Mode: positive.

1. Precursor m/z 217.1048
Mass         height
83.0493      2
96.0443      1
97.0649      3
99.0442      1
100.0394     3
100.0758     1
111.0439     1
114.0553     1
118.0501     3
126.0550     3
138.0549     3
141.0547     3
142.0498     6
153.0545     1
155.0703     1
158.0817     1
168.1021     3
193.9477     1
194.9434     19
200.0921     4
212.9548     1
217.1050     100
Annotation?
Likely inorganic or metal-containing ion. A better scan would help confirm this. (p = 0.78). Retention time: 1.3 min.

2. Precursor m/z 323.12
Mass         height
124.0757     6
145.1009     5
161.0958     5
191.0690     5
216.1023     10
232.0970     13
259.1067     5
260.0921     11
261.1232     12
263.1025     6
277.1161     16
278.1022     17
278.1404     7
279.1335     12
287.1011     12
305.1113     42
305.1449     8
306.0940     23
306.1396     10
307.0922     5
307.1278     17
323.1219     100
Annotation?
Low-mass fragments fit 145.1009 C11H13+. Retention time: 1.4 min.

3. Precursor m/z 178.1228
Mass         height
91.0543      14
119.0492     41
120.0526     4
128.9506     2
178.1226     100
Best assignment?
Low-mass fragments fit 91.0543 C7H7+. Possible markers: 91.0543 (benzyl or tropylium). Retention time: 1.3 min.

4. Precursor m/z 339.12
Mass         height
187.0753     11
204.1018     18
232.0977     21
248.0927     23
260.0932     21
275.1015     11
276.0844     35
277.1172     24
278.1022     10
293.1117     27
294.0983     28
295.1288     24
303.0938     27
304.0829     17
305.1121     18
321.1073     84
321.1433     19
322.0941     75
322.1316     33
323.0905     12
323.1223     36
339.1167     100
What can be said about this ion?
Unknown. Retention time: 1.2 min.

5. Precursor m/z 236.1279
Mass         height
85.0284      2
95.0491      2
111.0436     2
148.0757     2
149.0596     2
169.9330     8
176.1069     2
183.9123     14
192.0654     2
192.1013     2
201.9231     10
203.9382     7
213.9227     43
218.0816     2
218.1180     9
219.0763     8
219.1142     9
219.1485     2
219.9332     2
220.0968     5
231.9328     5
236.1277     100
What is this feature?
Low-mass fragments fit 85.0284 C4H5O2+. Retention time: 1.3 min.

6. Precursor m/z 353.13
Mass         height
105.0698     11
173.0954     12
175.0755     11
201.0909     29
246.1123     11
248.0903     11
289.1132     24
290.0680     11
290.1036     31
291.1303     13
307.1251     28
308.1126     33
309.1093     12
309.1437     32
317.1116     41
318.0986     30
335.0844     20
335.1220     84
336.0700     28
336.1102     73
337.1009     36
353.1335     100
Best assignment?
Low-mass fragments fit 105.0698 C8H9+. Retention time: 1.4 min.

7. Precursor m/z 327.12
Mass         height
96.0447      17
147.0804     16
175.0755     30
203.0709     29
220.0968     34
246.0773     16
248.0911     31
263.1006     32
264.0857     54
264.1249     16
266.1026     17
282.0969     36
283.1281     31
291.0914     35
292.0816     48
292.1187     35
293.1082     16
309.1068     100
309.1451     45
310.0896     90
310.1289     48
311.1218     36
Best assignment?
Low-mass fragments fit 96.0447 C5H6NO+. Retention time: 1.3 min.

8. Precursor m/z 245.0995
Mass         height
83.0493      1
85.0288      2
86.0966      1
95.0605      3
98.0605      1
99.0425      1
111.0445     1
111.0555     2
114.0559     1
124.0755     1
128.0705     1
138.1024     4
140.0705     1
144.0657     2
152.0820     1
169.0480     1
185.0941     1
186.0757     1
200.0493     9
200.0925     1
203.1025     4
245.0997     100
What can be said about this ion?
Low-mass fragments fit 111.0555 C5H7N2O+, 98.0605 C5H8NO+, 95.0605 C5H7N2+, 86.0966 C5H12N+. Retention time: 1.3 min.

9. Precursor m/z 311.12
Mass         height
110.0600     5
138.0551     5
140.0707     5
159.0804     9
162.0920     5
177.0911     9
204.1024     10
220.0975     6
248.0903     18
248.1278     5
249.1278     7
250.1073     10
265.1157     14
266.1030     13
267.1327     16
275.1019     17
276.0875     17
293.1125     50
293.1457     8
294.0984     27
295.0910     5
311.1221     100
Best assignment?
No confident match or formula. Retention time: 1.3 min.

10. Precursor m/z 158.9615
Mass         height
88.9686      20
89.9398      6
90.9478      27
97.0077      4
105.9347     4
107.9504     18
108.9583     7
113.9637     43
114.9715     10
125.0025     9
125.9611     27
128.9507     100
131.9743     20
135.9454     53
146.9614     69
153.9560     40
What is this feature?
Likely inorganic or metal-containing ion. (p = 0.80). Retention time: 1.2 min.

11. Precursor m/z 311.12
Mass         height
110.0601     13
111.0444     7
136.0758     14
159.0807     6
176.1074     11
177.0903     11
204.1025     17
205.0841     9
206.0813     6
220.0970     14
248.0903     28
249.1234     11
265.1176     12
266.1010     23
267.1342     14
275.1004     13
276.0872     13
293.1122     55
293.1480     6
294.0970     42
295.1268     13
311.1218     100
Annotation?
Low-mass fragments fit 111.0444 C6H7O2+. Retention time: 1.4 min.

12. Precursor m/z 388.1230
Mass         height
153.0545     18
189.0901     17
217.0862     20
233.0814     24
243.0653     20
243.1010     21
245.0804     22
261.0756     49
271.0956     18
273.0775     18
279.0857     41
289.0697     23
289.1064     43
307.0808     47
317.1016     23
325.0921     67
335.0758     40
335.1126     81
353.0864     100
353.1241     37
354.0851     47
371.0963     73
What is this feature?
Unknown. Retention time: 1.4 min.

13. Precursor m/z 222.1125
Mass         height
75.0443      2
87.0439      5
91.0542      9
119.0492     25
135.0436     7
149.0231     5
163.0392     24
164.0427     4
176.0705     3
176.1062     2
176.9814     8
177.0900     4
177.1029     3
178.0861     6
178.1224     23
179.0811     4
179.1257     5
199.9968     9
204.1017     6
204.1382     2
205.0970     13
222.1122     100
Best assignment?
Low-mass fragments fit 91.0542 C7H7+, 87.0439 C4H7O2+, 75.0443 C3H7O2+. Possible markers: 91.0542 (benzyl or tropylium). Retention time: 1.4 min.

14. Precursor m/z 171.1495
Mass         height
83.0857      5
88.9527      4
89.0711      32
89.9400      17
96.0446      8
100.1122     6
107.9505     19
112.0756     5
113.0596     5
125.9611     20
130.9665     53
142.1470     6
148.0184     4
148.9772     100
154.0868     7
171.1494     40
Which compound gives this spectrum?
Low-mass fragments fit 100.1122 C6H14N+, 89.0711 C3H9N2O+. Retention time: 1.3 min.

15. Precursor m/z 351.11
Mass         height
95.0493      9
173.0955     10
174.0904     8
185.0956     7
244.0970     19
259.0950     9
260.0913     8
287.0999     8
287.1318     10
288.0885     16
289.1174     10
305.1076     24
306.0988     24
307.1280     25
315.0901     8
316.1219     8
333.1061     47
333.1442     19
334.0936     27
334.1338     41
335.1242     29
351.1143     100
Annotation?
Not annotated. Retention time: 1.4 min.

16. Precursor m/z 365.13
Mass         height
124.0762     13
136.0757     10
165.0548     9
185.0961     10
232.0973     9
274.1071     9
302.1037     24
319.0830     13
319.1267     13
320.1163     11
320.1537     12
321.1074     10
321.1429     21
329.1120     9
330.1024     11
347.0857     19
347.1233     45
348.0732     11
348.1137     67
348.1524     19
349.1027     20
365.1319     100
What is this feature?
Low-mass fragments fit 124.0762 C7H10NO+. Retention time: 1.4 min.

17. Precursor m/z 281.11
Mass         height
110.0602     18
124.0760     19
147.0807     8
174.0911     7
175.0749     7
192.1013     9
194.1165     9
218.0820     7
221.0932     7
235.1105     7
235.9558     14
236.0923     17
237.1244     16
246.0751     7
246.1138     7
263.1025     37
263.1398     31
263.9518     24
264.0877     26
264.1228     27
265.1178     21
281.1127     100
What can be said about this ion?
Low-mass fragments fit 124.0760 C7H10NO+. Retention time: 1.4 min.

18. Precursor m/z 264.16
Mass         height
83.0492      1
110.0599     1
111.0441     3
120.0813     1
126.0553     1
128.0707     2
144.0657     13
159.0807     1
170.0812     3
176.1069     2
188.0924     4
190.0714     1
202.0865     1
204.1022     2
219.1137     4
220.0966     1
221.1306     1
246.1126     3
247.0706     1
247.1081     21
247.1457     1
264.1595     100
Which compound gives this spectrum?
Low-mass fragments fit 144.0657 C6H10NO3+, 126.0553 C6H8NO2+. Retention time: 1.3 min.

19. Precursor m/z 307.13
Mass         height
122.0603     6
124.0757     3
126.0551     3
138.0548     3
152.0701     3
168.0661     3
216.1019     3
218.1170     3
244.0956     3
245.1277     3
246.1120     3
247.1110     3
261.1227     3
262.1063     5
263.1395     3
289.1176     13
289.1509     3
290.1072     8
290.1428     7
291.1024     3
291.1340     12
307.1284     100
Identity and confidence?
Low-mass fragments fit 168.0661 C8H10NO3+, 122.0603 C7H8NO+. Retention time: 1.4 min.

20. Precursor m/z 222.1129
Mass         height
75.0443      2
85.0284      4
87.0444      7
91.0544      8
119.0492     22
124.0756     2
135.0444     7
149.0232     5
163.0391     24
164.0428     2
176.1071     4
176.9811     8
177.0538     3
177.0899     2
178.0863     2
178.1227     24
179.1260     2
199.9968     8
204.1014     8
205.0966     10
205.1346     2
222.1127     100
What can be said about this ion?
Low-mass fragments fit 91.0544 C7H7+, 87.0444 C4H7O2+, 85.0284 C4H5O2+, 75.0443 C3H7O2+. Possible markers: 91.0544 (benzyl or tropylium). Retention time: 1.3 min.

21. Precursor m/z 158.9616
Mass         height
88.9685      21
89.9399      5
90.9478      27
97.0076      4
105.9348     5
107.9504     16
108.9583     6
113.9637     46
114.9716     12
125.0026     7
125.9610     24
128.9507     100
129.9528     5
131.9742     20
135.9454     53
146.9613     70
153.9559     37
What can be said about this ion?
Likely inorganic or metal-containing ion. (p = 0.80). Retention time: 1.3 min.

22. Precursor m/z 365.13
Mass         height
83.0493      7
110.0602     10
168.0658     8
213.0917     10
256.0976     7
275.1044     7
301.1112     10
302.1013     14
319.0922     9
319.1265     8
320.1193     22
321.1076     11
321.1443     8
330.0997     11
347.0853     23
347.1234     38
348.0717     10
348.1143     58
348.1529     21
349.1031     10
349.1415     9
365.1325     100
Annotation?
No annotation. Retention time: 1.3 min.

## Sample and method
Source given for the study: environmental samples
MS platform: Q Exactive
Preparation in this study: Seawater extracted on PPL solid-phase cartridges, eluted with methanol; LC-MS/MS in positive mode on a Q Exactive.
Material: seawater dissolved organic matter
Extract: PPL solid-phase extraction
Method: positive mode
Data set: Marine DOM Hawaii K-Bay Survey
Keywords: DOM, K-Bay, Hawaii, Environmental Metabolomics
